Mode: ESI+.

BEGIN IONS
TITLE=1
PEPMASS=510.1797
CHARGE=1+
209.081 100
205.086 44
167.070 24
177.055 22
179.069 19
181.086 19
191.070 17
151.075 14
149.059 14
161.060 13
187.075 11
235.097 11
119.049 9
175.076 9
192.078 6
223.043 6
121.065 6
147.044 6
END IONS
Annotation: Best ion formula, uncertain: C24H32NO9S+. Elutes at 4.0 min.
Peaks: 235.097 C13H15O4+ | 223.043 C11H11O3S+ | 209.081 C11H13O4+ | 205.086 C12H13O3+ | 191.070 C11H11O3+ | 187.075 C12H11O2+ | 181.086 C10H13O3+ | 177.055 C10H9O3+ | 175.076 C11H11O2+ | 167.070 C9H11O3+ | 161.060 C10H9O2+ | 151.075 C9H11O2+ | 149.059 C9H9O2+ | 147.044 C9H7O2+ | 121.065 C8H9O+ | 119.049 C8H7O+

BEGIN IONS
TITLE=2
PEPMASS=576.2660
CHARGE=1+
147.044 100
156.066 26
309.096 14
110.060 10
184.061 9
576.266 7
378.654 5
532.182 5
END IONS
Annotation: Best ion formula, uncertain: C26H42NO13+. Elutes at 4.1 min.
Peaks: 576.266 precursor | 184.061 C8H10NO4+ | 156.066 C7H10NO3+ | 147.044 C9H7O2+

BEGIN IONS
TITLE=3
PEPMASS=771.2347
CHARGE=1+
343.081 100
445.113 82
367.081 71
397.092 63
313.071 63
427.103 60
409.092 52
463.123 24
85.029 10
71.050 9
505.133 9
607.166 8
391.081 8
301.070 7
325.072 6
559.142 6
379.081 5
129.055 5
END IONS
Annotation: Tentatively 7-O-[alpha-rhamnosyl-(1->2)-glucosyl]isoscoparin, COc1cc(-c2cc(=O)c3c(O)c(C4OC(CO)C(O)C(O)C4O)c(OC4OC(CO)C(O)C(O)C4OC4OC(C)C(O)C(O)C4O)cc3o2)ccc1O or a related isomer (C34H42O20, [M+H]+). Likely class: Flavonoids. Elutes at 4.1 min.
Peaks: 607.166 C28H31O15+ | 505.133 C24H25O12+ | 463.123 C22H23O11+ | 445.113 C22H21O10+ | 427.103 C22H19O9+ | 409.092 C22H17O8+ | 397.092 C21H17O8+ | 391.081 C22H15O7+ | 379.081 C21H15O7+ | 367.081 C20H15O7+ | 343.081 C18H15O7+ | 325.072 C18H13O6+ | 313.071 C17H13O6+ | 129.055 C6H9O3+ | 85.029 C4H5O2+ | 71.050 C4H7O+

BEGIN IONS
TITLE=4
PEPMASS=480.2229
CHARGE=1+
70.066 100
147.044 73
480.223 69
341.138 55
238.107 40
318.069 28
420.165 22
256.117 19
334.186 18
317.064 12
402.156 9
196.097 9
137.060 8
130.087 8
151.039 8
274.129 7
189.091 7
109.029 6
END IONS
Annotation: Best ion formula, uncertain: C24H34NO9+. Elutes at 4.2 min.
Peaks: 480.223 precursor | 420.165 C21H26NO8+ | 402.156 C21H24NO7+ | 334.186 C15H28NO7+ | 274.129 C12H20NO6+ | 256.117 C12H18NO5+ | 238.107 C12H16NO4+ | 196.097 C10H14NO3+ | 189.091 C12H13O2+ | 151.039 C8H7O3+ | 147.044 C9H7O2+ | 137.060 C8H9O2+ | 130.087 C6H12NO2+ | 109.029 C6H5O2+ | 70.066 C4H8N+

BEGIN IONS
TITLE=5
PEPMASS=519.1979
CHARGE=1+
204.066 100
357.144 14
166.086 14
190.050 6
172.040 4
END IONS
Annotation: Best ion formula, uncertain: C25H31N2O10+. Another ion of the same compound would help confirm this. Elutes at 4.2 min.
Peaks: 357.144 C19H21N2O5+ | 204.066 C11H10NO3+ | 190.050 C10H8NO3+ | 172.040 C10H6NO2+ | 166.086 C9H12NO2+

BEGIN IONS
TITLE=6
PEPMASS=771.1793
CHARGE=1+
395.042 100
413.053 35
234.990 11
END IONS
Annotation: Best ion formula, uncertain: C36H35O19+. This scan alone may not settle the call. Elutes at 4.2 min.

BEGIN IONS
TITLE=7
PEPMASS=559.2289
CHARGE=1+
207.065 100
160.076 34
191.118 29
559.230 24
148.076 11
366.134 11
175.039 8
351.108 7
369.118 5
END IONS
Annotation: Likely formula C28H34N2O10 ([M+H]+, ion C28H35N2O10+). Elutes at 4.2 min.
Candidates for C28H34N2O10 [M+H]+, with the chance of each: CNCCc1c[nH]c2ccc(OC3OC(COC(=O)C=Cc4cc(OC)c(O)c(OC)c4)C(O)C(O)C3O)cc12 (in silico): 16% | not listed: 84%
Peaks: 559.230 precursor | 369.118 C17H21O9+ | 366.134 C21H20NO5+ | 351.108 C17H19O8+ | 207.065 C11H11O4+ | 191.118 C11H15N2O+ | 175.039 C10H7O3+ | 160.076 C10H10NO+ | 148.076 C9H10NO+

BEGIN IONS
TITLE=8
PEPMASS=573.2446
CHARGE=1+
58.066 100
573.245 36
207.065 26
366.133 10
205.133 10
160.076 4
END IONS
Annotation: Likely formula C29H36N2O10 ([M+H]+, ion C29H37N2O10+). Likely class: Organooxygen compounds. Elutes at 4.3 min.
Candidates for C29H36N2O10 [M+H]+, with the chance of each: COc1cc(C=CC(=O)OCC2OC(Oc3ccc4[nH]cc(CCN(C)C)c4c3)C(O)C(O)C2O)cc(OC)c1O (in silico): 9% | COc1cc(C=CC(=O)Oc2cccc3[nH]cc(CCN(C)C)c23)cc(OC)c1OC1OC(CO)C(O)C(O)C1O (in silico): 6% | not listed: 85%
Peaks: 573.245 precursor | 366.133 C21H20NO5+ | 207.065 C11H11O4+ | 205.133 C12H17N2O+ | 160.076 C10H10NO+ | 58.066 C3H8N+

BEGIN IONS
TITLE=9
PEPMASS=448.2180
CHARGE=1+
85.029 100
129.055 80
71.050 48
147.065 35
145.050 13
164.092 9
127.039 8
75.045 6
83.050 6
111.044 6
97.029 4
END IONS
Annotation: Tentatively CC1OC(OC2C(O)C(CO)OC(OCCc3ccccc3)C2O)C(O)C(O)C1O or a related isomer (C20H30O10, [M+NH4]+). Likely class: Organooxygen compounds. Elutes at 4.3 min.
Candidates for C20H30O10 [M+NH4]+, with the chance of each: 2-Phenylethyl D-rutinoside, CC1OC(OCC2OC(OCCc3ccccc3)C(O)C(O)C2O)C(O)C(O)C1O: 30% | CC1OC(OC2C(O)C(CO)OC(OCCc3ccccc3)C2O)C(O)C(O)C1O: 5% | CC1OC(OC2C(OCCc3ccccc3)OC(CO)C(O)C2O)C(O)C(O)C1O: 4% | not listed: 61%
Peaks: 164.092 C6H14NO4+ | 147.065 C6H11O4+ | 145.050 C6H9O4+ | 129.055 C6H9O3+ | 127.039 C6H7O3+ | 111.044 C6H7O2+ | 97.029 C5H5O2+ | 85.029 C4H5O2+ | 83.050 C5H7O+ | 75.045 C3H7O2+ | 71.050 C4H7O+

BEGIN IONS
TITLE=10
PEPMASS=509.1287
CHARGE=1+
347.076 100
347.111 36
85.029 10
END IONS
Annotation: Tentatively Spinacetin 3-glucoside, COc1cc(-c2oc3cc(O)c(OC)c(O)c3c(=O)c2OC2OC(CO)C(O)C(O)C2O)ccc1O or a related isomer (C23H24O13, [M+H]+). Elutes at 4.6 min.
Peaks: 347.076 C17H15O8+ | 85.029 C4H5O2+

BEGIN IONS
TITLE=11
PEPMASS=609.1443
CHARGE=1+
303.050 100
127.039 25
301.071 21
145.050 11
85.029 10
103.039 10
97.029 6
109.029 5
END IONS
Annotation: Tentatively CC(O)(CC(=O)O)CC(=O)OCC1OC(Oc2c(-c3ccc(O)c(O)c3)oc3cc(O)cc(O)c3c2=O)C(O)C(O)C1O or a related isomer (C27H28O16, [M+H]+). Elutes at 4.7 min.
Candidates for C27H28O16 [M+H]+, with the chance of each: CC(O)(CC(=O)O)CC(=O)OCC1OC(Oc2c(-c3ccc(O)c(O)c3)oc3cc(O)cc(O)c3c2=O)C(O)C(O)C1O: 34% | not listed: 66%
Peaks: 303.050 C15H11O7+ | 301.071 C16H13O6+ | 145.050 C6H9O4+ | 127.039 C6H7O3+ | 109.029 C6H5O2+ | 103.039 C4H7O3+ | 97.029 C5H5O2+ | 85.029 C4H5O2+

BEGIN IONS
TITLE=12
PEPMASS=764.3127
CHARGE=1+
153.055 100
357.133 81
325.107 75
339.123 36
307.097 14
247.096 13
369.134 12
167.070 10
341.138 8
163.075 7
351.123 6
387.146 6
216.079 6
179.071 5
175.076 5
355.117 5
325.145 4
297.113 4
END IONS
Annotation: Tentatively COc1cc(C(O)C(CO)Oc2c(OC)cc(C3Oc4c(OC)cc(C=CCO)cc4C3COC3OC(CO)C(O)C(O)C3O)cc2OC)ccc1O or a related isomer (C37H46O16, [M+NH4]+). Likely class: 2-arylbenzofuran flavonoids. Elutes at 4.8 min.
Candidates for C37H46O16 [M+NH4]+, with the chance of each: COc1cc(C(O)C(CO)Oc2c(OC)cc(C3Oc4c(OC)cc(C=CCO)cc4C3COC3OC(CO)C(O)C(O)C3O)cc2OC)ccc1O: 13% | COc1cc(C(O)C(CO)Oc2c(OC)cc(C3Oc4c(OC)cc(C=CCO)cc4C3CO)cc2OC)ccc1OC1OC(CO)C(O)C(O)C1O (in silico): 3% | not listed: 84%
Peaks: 369.134 C21H21O6+ | 357.133 C20H21O6+ | 355.117 C20H19O6+ | 351.123 C21H19O5+ | 341.138 C20H21O5+ | 339.123 C20H19O5+ | 325.107 C19H17O5+ | 307.097 C19H15O4+ | 297.113 C18H17O4+ | 247.096 C14H15O4+ | 179.071 C10H11O3+ | 175.076 C11H11O2+ | 167.070 C9H11O3+ | 163.075 C10H11O2+ | 153.055 C8H9O3+

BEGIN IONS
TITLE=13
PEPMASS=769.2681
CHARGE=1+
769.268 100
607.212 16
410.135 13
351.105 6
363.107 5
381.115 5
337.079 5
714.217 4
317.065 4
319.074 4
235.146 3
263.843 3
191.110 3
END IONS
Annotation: Likely formula C37H46O16 ([M+Na]+, ion C37H46NaO16+). This scan alone may not settle the call. Elutes at 4.8 min.
Peaks: 769.268 precursor | 410.135 C21H23NaO7+• | 381.115 C16H22NaO9+ | 363.107 C16H20NaO8+ | 351.105 C15H20NaO8+ | 319.074 C21H12NaO2+

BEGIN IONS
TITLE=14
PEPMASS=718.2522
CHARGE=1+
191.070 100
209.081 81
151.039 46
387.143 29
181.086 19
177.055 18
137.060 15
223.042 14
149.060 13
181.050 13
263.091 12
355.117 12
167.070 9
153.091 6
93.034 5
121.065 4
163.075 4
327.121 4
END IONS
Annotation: Ranked ion formulas (unconfirmed): C29H45NNaO18+ (100% of fragment height). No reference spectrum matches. Elutes at 4.9 min.

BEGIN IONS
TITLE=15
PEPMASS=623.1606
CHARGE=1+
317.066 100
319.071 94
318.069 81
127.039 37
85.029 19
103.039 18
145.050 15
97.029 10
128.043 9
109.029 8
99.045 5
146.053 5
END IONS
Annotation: Tentatively COc1cc(-c2oc3cc(O)cc(O)c3c(=O)c2OC2OC(COC(=O)CC(C)(O)CC(=O)O)C(O)C(O)C2O)ccc1O or a related isomer (C28H30O16, [M+H]+). Elutes at 5.0 min.
Candidates for C28H30O16 [M+H]+, with the chance of each: COc1cc(-c2oc3cc(O)cc(O)c3c(=O)c2OC2OC(COC(=O)CC(C)(O)CC(=O)O)C(O)C(O)C2O)ccc1O: 52% | not listed: 48%
Peaks: 317.066 C16H13O7+ | 145.050 C6H9O4+ | 127.039 C6H7O3+ | 109.029 C6H5O2+ | 103.039 C4H7O3+ | 99.045 C5H7O2+ | 97.029 C5H5O2+ | 85.029 C4H5O2+

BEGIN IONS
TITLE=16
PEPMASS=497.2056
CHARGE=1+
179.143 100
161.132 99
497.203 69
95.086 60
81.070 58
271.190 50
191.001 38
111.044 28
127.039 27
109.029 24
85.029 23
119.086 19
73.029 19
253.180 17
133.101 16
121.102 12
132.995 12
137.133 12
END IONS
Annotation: Small ions: 161.132 C12H17+, 137.133 C10H17+, 133.101 C10H13+, 127.039 C6H7O3+, 121.102 C9H13+, 119.086 C9H11+, 111.044 C6H7O2+, 109.029 C6H5O2+, 95.086 C7H11+, 85.029 C4H5O2+, 81.070 C6H9+. Ranked ion formulas (unconfirmed): C21H37O11S+ (93% of fragment height). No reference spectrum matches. Elutes at 5.1 min.

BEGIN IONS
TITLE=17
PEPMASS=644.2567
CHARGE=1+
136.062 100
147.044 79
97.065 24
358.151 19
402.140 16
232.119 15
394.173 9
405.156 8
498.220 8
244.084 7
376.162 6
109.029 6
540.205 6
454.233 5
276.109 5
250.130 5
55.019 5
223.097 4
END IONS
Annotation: Likely formula C29H38O15 ([M+NH4]+, ion C29H42NO15+). This scan alone may not settle the call. Elutes at 5.1 min.
Candidates for C29H38O15 [M+NH4]+, with the chance of each: COc1cc(C(=O)OCC2(O)COC(OCC3OC(OCCc4ccc(O)cc4)C(O)C(O)C3O)C2O)cc(OC)c1OC: 17% | not listed: 83%
Peaks: 498.220 C20H36NO13+ | 405.156 C21H25O8+ | 402.140 C17H24NO10+ | 376.162 C16H26NO9+ | 358.151 C16H24NO8+ | 276.109 C11H18NO7+ | 232.119 C10H18NO5+ | 223.097 C12H15O4+ | 147.044 C9H7O2+ | 109.029 C6H5O2+ | 97.065 C6H9O+ | 55.019 C3H3O+

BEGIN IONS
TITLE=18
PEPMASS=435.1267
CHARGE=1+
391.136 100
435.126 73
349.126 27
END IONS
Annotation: Best ion formula, uncertain: C19H24NaO10+. Elutes at 5.4 min.
Peaks: 435.126 precursor | 391.136 C18H24NaO8+ | 349.126 C16H22NaO7+

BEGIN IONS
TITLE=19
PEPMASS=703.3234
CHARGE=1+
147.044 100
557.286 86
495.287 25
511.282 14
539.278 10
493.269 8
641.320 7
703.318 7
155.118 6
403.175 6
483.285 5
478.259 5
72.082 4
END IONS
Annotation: Small ions: 155.118 C8H15N2O+. Ranked ion formulas (unconfirmed): C39H47N2O10+ (85% of fragment height). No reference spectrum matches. Elutes at 5.4 min.

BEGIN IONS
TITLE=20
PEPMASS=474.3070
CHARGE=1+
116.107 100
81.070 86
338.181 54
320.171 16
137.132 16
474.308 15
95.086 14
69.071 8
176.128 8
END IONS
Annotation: Ranked ion formulas (unconfirmed): C24H44NO8+ (82% of fragment height). Under C24H44NO8+: main product ions: 338.181 C14H28NO8+, 320.171 C14H26NO7+, 176.128 C8H18NO3+, 137.132 C10H17+, 95.086 C7H11+, 81.070 C6H9+, 69.071 C5H9+. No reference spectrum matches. Elutes at 5.5 min.

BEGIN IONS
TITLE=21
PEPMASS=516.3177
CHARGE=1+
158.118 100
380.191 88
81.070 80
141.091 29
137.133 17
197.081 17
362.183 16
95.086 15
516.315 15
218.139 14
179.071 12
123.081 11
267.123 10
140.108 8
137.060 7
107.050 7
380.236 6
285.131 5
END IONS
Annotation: Best ion formula, uncertain: C26H46NO9+. This scan alone may not settle the call. Elutes at 5.5 min.
Peaks: 516.315 precursor | 380.191 C16H30NO9+ | 267.123 C14H19O5+ | 218.139 C10H20NO4+ | 197.081 C10H13O4+ | 179.071 C10H11O3+ | 158.118 C8H16NO2+ | 141.091 C8H13O2+ | 137.133 C10H17+ | 137.060 C8H9O2+ | 123.081 C8H11O+ | 107.050 C7H7O+ | 95.086 C7H11+ | 81.070 C6H9+

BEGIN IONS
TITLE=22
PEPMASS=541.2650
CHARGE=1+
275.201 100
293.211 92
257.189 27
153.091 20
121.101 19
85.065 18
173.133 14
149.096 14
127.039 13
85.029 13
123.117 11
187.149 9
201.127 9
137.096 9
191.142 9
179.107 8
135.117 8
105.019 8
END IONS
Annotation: Likely formula C27H40O11 ([M+H]+, ion C27H41O11+). Elutes at 5.6 min.
Peaks: 293.211 C18H29O3+ | 275.201 C18H27O2+ | 201.127 C14H17O+ | 187.149 C14H19+ | 179.107 C11H15O2+ | 173.133 C13H17+ | 153.091 C9H13O2+ | 149.096 C10H13O+ | 137.096 C9H13O+ | 135.117 C10H15+ | 127.039 C6H7O3+ | 123.117 C9H15+ | 121.101 C9H13+ | 105.019 C3H5O4+ | 85.065 C5H9O+ | 85.029 C4H5O2+

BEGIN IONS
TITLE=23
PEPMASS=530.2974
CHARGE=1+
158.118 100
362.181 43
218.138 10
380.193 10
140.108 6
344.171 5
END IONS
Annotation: Best ion formula, uncertain: C26H44NO10+. This scan alone may not settle the call. Elutes at 5.6 min.
Peaks: 380.193 C16H30NO9+ | 362.181 C16H28NO8+ | 344.171 C16H26NO7+ | 218.138 C10H20NO4+ | 158.118 C8H16NO2+

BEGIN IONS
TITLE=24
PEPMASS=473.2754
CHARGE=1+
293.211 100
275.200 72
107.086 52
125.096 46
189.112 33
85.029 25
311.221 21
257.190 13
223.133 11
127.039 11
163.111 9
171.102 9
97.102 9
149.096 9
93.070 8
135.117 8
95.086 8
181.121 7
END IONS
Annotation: Precursor loses C6H12O6 to 293.211. Ranked ion formulas (unconfirmed): C24H41O9+ (87% of fragment height). Under C24H41O9+: assigned ions: 311.221 C18H31O4+, 293.211 C18H29O3+, 275.200 C18H27O2+, 257.190 C18H25O+, 223.133 C13H19O3+, 189.112 C9H17O4+, 171.102 C9H15O3+, 163.111 C11H15O+, 149.096 C10H13O+, 135.117 C10H15+, 127.039 C6H7O3+, 125.096 C8H13O+, 107.086 C8H11+, 97.102 C7H13+, 95.086 C7H11+, 93.070 C7H9+, 85.029 C4H5O2+. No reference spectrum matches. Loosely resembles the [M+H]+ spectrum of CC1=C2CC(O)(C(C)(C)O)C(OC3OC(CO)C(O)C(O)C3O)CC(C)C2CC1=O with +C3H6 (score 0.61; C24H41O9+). Elutes at 5.7 min.

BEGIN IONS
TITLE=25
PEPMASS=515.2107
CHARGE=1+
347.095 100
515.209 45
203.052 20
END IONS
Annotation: Best ion formula, uncertain: C22H36NaO12+. Elutes at 5.7 min.
Peaks: 515.209 precursor | 347.095 C12H20NaO10+ | 203.052 C6H12NaO6+

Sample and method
Source: Citrus limonia
MS platform: Orbitrap Fusion
Study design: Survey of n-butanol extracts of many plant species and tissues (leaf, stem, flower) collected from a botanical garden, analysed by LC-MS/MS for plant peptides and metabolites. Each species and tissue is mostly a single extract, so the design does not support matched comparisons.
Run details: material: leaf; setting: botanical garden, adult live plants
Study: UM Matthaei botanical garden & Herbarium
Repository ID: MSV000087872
